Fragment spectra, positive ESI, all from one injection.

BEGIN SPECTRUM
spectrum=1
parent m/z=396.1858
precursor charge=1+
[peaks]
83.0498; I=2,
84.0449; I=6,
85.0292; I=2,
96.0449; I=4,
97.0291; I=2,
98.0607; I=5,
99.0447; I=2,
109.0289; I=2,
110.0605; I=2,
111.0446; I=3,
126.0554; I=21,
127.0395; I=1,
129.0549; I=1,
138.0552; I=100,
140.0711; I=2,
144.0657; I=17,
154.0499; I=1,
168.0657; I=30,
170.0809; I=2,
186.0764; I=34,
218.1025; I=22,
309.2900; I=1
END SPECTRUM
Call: Tentatively COC1OC(C)C(OC2OC(CO)C(O)C(OC)C2NC(C)=O)C(O)C1O or a related isomer (C16H29NO10, [M+H]+). Likely class: Organooxygen compounds. Retention time: 1.1 min.
Annotated peaks: 218.1025 C9H16NO5+ loss of C7H14O5 | 186.0764 C8H12NO4+ | 168.0657 C8H10NO3+ | 144.0657 C6H10NO3+ | 138.0552 C7H8NO2+ | 126.0554 C6H8NO2+ | 98.0607 C5H8NO+ | 96.0449 C5H6NO+ | 84.0449 C4H6NO+

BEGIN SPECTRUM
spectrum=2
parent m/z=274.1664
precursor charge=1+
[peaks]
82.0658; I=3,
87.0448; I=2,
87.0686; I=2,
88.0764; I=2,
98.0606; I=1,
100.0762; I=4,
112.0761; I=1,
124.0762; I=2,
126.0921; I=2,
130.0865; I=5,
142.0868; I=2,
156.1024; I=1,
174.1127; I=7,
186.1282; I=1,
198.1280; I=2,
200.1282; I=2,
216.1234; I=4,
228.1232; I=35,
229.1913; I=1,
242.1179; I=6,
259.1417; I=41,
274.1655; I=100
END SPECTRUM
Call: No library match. Tentative formulas, best first: C13H24NO5+ 0.75. If right, neutral C13H23NO5, [M+H]+. Assuming C13H24NO5+: fragment formulas: 228.1232 C11H18NO4+, 216.1234 C10H18NO4+, 200.1282 C10H18NO3+, 174.1127 C8H16NO3+, 142.0868 C7H12NO2+, 130.0865 C6H12NO2+, 100.0762 C5H10NO+, 87.0448 C4H7O2+, 82.0658 C5H8N+. Retention time: 1.0 min.

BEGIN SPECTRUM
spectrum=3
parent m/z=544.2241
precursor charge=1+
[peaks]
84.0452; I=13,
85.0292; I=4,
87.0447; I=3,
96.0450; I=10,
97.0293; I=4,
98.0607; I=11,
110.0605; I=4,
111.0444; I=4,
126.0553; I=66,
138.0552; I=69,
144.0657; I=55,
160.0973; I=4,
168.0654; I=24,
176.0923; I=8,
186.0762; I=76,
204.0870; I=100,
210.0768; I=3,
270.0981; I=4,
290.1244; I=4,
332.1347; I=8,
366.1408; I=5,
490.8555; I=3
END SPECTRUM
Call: Tentatively COC1OC(CO)C(O)C(OC2OC(CO)C(O)C(O)C2OC2OC(C)C(O)C(O)C2O)C1NC(C)=O or a related isomer (C21H37NO15, [M+H]+). Retention time: 0.9 min.
Annotated peaks: 366.1408 C14H24NO10+ loss of C7H14O5 | 332.1347 C14H22NO8+ | 290.1244 C12H20NO7+ | 270.0981 C12H16NO6+ | 204.0870 C8H14NO5+ | 186.0762 C8H12NO4+ | 176.0923 C7H14NO4+ | 168.0654 C8H10NO3+ | 160.0973 C7H14NO3+ | 144.0657 C6H10NO3+ | 138.0552 C7H8NO2+ | 126.0553 C6H8NO2+ | 111.0444 C6H7O2+ | 98.0607 C5H8NO+ | 97.0293 C5H5O2+ | 96.0450 C5H6NO+ | 84.0452 C4H6NO+

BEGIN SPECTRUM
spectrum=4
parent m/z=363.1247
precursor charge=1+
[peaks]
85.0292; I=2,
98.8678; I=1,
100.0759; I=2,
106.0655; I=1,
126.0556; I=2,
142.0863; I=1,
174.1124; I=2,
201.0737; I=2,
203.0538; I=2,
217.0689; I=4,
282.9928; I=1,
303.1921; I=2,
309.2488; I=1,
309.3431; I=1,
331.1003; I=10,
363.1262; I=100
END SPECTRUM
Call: Likely formula C13H24O10 ([M+Na]+, ion C13H24NaO10+). Likely class: Organooxygen compounds. Another ion of the same compound would help confirm this. Retention time: 0.8 min.
Annotated peaks: 363.1262 precursor | 331.1003 C12H20NaO9+ loss of CH4O | 217.0689 C7H14NaO6+ loss of C6H10O4 | 203.0538 C6H12NaO6+ loss of C7H12O4 | 201.0737 C7H14NaO5+ loss of C6H10O5 | 85.0292 C4H5O2+

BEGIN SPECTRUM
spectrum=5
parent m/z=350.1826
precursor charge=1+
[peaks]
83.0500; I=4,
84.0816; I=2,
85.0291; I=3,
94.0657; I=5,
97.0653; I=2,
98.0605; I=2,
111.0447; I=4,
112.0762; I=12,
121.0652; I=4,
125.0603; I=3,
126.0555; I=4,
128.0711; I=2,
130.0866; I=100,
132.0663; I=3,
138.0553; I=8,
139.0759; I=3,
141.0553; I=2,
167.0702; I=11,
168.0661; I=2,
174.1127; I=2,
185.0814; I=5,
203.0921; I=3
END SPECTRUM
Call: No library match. Tentative formulas, best first: C15H28NO8+ 0.47. Small ions: 94.0657 C6H8N+. Retention time: 0.8 min.

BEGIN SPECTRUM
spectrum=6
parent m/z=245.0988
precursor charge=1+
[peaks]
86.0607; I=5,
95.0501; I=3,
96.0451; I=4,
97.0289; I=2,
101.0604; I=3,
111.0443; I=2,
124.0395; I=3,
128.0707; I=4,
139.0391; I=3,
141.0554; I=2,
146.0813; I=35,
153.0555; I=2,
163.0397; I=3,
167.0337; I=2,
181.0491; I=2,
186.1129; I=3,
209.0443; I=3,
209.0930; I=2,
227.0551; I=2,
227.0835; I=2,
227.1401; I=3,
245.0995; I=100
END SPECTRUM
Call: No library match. No confident formula. Retention time: 1.0 min.

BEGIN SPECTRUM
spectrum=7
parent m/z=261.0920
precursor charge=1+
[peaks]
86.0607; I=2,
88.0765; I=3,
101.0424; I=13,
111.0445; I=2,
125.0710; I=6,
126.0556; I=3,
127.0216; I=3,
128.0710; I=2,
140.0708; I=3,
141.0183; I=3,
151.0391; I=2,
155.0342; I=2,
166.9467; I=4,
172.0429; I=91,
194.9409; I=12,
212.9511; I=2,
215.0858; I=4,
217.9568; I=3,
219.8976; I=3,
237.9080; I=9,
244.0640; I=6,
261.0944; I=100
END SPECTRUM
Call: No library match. Tentative formulas, best first: C10H17N2O4S+ 0.59. If right, neutral C10H16N2O4S, [M+H]+. Assuming C10H17N2O4S+: peaks explained: 244.0640 C10H14NO4S+, 172.0429 C7H10NO2S+, 125.0710 C6H9N2O+, 101.0424 C5H9S+. Retention time: 1.1 min.

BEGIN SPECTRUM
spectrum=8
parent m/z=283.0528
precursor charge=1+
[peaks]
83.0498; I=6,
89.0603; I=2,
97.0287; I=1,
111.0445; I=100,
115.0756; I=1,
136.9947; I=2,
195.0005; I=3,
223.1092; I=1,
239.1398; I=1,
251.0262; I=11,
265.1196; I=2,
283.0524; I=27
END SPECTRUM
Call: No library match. Tentative formulas, best first: C17H12ClO2+ 0.67; C7H15N4O4S2+ 0.13. Assuming C17H12ClO2+: fragments: 251.0262 C16H8ClO+, 111.0445 C6H7O2+, 83.0498 C5H7O+. Mass differences fit CH4O to 251.0262. Retention time: 0.8 min.

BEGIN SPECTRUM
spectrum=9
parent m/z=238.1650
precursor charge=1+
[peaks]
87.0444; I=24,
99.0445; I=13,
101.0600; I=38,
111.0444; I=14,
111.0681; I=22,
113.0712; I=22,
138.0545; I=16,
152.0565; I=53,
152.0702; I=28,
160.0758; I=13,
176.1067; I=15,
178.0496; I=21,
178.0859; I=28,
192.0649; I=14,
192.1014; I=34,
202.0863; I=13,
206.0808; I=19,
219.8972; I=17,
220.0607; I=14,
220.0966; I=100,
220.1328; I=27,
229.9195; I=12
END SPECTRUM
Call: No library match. No confident formula. Small ions: 113.0712 C5H9N2O+. Retention time: 1.0 min.

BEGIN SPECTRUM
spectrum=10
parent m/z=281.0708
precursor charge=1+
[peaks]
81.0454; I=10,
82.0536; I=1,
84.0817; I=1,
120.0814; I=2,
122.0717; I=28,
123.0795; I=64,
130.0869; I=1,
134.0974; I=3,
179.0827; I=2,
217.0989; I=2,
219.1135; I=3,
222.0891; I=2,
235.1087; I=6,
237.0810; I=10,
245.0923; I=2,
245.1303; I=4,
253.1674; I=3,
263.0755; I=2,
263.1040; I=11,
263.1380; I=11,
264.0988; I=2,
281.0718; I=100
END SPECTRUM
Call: Best ion formula, uncertain: C11H13N4O3S+. Retention time: 1.0 min.
Annotated peaks: 281.0718 precursor | 237.0810 C10H13N4OS+ loss of CO2 | 134.0974 C9H12N+ loss of C2HN3O3S | 123.0795 C6H9N3+• | 122.0717 C6H8N3+ loss of C5H5NO3S | 81.0454 C4H5N2+

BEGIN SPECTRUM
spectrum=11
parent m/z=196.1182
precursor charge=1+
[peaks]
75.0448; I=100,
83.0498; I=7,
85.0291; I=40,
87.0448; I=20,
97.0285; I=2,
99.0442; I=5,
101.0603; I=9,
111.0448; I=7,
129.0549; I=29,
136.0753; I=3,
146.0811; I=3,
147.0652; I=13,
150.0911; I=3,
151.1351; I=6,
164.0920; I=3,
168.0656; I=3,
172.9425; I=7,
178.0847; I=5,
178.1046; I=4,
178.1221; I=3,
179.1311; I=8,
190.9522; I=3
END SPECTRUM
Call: Composition C7H18NO5+; not identified further. This scan alone may not settle the call. Retention time: 0.8 min.
Annotated peaks: 147.0652 C6H11O4+ loss of CH7NO | 129.0549 C6H9O3+ loss of CH9NO2 | 111.0448 C6H7O2+ loss of CH11NO3 | 101.0603 C5H9O2+ loss of C2H9NO3 | 99.0442 C5H7O2+ loss of C2H11NO3 | 87.0448 C4H7O2+ loss of C3H11NO3 | 85.0291 C4H5O2+ loss of C3H13NO3 | 83.0498 C5H7O+ loss of C2H11NO4 | 75.0448 C3H7O2+ loss of C4H11NO3

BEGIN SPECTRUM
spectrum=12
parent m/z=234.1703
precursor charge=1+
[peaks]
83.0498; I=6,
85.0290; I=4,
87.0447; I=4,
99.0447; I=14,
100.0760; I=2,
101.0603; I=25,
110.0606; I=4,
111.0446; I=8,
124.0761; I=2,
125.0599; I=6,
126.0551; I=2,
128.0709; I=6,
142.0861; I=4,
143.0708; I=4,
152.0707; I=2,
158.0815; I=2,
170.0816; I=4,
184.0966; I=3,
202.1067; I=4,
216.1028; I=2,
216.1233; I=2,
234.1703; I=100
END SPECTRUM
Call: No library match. Tentative formulas, best first: C11H24NO4+ 0.34. Small ions: 87.0447 C4H7O2+. Retention time: 1.1 min.

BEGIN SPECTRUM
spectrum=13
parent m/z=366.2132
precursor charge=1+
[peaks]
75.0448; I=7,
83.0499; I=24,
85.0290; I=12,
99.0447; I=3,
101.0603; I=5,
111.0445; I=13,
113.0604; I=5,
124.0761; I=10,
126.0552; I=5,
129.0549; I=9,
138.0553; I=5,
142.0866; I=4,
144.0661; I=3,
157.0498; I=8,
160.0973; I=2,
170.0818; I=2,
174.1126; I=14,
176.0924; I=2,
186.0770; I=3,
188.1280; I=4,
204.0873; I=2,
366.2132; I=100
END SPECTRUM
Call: Best ion formula, uncertain: C16H32NO8+. Retention time: 0.9 min.
Annotated peaks: 366.2132 precursor | 204.0873 C8H14NO5+ loss of C8H18O3 | 188.1280 C9H18NO3+ loss of C7H14O5 | 186.0770 C8H12NO4+ loss of C8H20O4 | 176.0924 C7H14NO4+ loss of C9H18O4 | 174.1126 C8H16NO3+ loss of C8H16O5 | 170.0818 C8H12NO3+ loss of C8H20O5 | 160.0973 C7H14NO3+ | 157.0498 C7H9O4+ | 144.0661 C6H10NO3+ | 142.0866 C7H12NO2+ | 138.0553 C7H8NO2+ | 129.0549 C6H9O3+ | 126.0552 C6H8NO2+ | 124.0761 C7H10NO+ | 113.0604 C6H9O2+ | 111.0445 C6H7O2+ | 101.0603 C5H9O2+ | 99.0447 C5H7O2+ | 85.0290 C4H5O2+ | 83.0499 C5H7O+ | 75.0448 C3H7O2+

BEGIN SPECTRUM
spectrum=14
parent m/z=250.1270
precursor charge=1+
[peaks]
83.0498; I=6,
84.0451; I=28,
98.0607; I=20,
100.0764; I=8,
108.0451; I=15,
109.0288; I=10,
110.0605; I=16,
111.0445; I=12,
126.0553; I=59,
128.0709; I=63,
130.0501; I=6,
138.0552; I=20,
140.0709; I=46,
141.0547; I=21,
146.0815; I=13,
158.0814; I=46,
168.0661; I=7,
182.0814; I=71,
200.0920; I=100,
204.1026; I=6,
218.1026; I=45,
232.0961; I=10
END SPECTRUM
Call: Best ion formula, uncertain: C10H20NO6+. Another ion of the same compound would help confirm this. Retention time: 1.0 min.
Annotated peaks: 218.1026 C9H16NO5+ loss of CH4O | 200.0920 C9H14NO4+ loss of CH6O2 | 182.0814 C9H12NO3+ loss of CH8O3 | 168.0661 C8H10NO3+ loss of C2H10O3 | 158.0814 C7H12NO3+ loss of C3H8O3 | 146.0815 C6H12NO3+ loss of C4H8O3 | 141.0547 C7H9O3+ loss of C3H11NO3 | 140.0709 C7H10NO2+ loss of C3H10O4 | 138.0552 C7H8NO2+ loss of C3H12O4 | 130.0501 C5H8NO3+ loss of C5H12O3 | 128.0709 C6H10NO2+ loss of C4H10O4 | 126.0553 C6H8NO2+ loss of C4H12O4 | 111.0445 C6H7O2+ loss of C4H13NO4 | 110.0605 C6H8NO+ loss of C4H12O5 | 109.0288 C6H5O2+ loss of C4H15NO4 | 108.0451 C6H6NO+ loss of C4H14O5 | 100.0764 C5H10NO+ loss of C5H10O5 | 98.0607 C5H8NO+ loss of C5H12O5 | 84.0451 C4H6NO+ loss of C6H14O5 | 83.0498 C5H7O+ loss of C5H13NO5

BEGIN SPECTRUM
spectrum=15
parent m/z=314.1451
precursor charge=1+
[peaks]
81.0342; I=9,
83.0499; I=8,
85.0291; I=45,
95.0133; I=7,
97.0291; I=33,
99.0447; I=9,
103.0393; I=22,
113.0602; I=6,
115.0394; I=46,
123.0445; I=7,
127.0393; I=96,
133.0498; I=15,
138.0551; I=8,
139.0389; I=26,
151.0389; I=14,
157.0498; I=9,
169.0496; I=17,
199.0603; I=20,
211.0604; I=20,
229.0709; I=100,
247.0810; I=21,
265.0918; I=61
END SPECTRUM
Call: Tentatively COC(=O)C1(OC)CC(O)C(O)C(C(O)C(O)CO)O1 or a related isomer (C11H20O9, [M+NH4]+). Retention time: 1.0 min.
Chance of each structure for C11H20O9 [M+NH4]+: COC(=O)C1(OC)CC(O)C(O)C(C(O)C(O)CO)O1 (0.20) | other (0.80)
Annotated peaks: 265.0918 C10H17O8+ loss of CH7NO | 247.0810 C10H15O7+ loss of CH9NO2 | 229.0709 C10H13O6+ loss of CH11NO3 | 211.0604 C10H11O5+ loss of CH13NO4 | 199.0603 C9H11O5+ loss of C2H13NO4 | 169.0496 C8H9O4+ loss of C3H15NO5 | 157.0498 C7H9O4+ loss of C4H15NO5 | 151.0389 C8H7O3+ loss of C3H17NO6 | 139.0389 C7H7O3+ loss of C4H17NO6 | 133.0498 C5H9O4+ loss of C6H15NO5 | 127.0393 C6H7O3+ loss of C5H17NO6 | 123.0445 C7H7O2+ loss of C4H17NO7 | 115.0394 C5H7O3+ loss of C6H17NO6 | 113.0602 C6H9O2+ | 103.0393 C4H7O3+ | 99.0447 C5H7O2+ | 97.0291 C5H5O2+ | 95.0133 C5H3O2+ | 85.0291 C4H5O2+ | 83.0499 C5H7O+ | 81.0342 C5H5O+

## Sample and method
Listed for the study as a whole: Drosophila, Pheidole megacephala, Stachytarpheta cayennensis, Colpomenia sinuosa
Mass spectrometer: Q Exactive
Preparation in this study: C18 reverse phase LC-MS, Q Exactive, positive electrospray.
This injection: material: seawater dissolved organic matter; method: C18 reverse phase, positive mode, Q Exactive; latitude and longitude as deposited: 21.64 N, 158.06 W; extract: methanol (100%)
Project: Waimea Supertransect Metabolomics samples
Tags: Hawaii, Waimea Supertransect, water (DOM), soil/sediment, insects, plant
